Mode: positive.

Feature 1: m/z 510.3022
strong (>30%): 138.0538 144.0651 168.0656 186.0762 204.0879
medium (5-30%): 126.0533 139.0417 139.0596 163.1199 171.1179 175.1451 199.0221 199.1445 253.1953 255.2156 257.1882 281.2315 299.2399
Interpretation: Tentative composition C27H44NO8+. Observed at 3.7 min.
Assigned peaks: 126.0533: C6H8NO2+ | 138.0538: C7H8NO2+ | 144.0651: C6H10NO3+ | 168.0656: C8H10NO3+ | 186.0762: C8H12NO4+ | 199.0221: C8H7O6+ | 204.0879: C8H14NO5+ | 253.1953: C19H25+ | 257.1882: C18H25O+

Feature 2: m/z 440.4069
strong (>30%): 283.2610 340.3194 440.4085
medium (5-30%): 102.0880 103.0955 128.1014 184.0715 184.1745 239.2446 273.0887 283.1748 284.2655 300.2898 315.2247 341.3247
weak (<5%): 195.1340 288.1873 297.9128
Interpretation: Formula candidates: C27H54NO3+ 0.30. Observed at 6.2 min.

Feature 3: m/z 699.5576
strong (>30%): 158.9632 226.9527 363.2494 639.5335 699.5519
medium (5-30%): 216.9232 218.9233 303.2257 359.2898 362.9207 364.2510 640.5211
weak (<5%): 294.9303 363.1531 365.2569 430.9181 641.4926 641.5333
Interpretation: Likely inorganic or metal-containing ion. Observed at 10.4 min.

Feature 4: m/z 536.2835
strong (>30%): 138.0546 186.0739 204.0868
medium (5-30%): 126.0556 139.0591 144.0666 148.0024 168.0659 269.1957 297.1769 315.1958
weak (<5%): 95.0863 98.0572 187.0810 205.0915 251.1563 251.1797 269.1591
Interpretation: Tentative composition C28H42NO9+. Observed at 3.9 min.
Assigned peaks: 126.0556: C6H8NO2+ | 138.0546: C7H8NO2+ | 168.0659: C8H10NO3+ | 204.0868: C8H14NO5+ | 251.1797: C19H23+ | 315.1958: C20H27O3+

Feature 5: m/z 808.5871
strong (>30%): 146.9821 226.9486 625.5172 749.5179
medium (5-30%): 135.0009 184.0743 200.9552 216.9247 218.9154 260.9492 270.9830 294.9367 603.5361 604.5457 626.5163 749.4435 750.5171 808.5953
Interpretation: Tentative composition C46H83NO8P+. Some main peaks are unassigned, so the spectrum may be mixed. Observed at 9.6 min.

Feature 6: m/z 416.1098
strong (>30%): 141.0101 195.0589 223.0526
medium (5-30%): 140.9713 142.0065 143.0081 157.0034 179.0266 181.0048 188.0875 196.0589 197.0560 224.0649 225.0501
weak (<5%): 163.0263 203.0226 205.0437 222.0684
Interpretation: Formula candidates: C16H22N3O8S+ 0.22. Observed at 0.8 min.

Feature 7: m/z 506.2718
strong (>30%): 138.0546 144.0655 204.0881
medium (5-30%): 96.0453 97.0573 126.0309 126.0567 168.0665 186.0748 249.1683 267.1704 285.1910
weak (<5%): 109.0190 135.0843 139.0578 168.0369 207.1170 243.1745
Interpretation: Tentative composition C27H40NO8+. Observed at 3.6 min.
Assigned peaks: 96.0453: C5H6NO+ | 138.0546: C7H8NO2+ | 144.0655: C6H10NO3+ | 168.0665: C8H10NO3+ | 186.0748: C8H12NO4+ | 207.1170: C16H15+ | 249.1683: C12H25O5+

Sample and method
Source given for the study: animalia
Acquired on: maXis
Preparation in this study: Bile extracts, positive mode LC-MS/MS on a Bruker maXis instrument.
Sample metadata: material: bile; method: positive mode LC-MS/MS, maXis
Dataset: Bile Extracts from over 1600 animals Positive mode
Keywords: Bile Acids, Animals, Bile Salts
MassIVE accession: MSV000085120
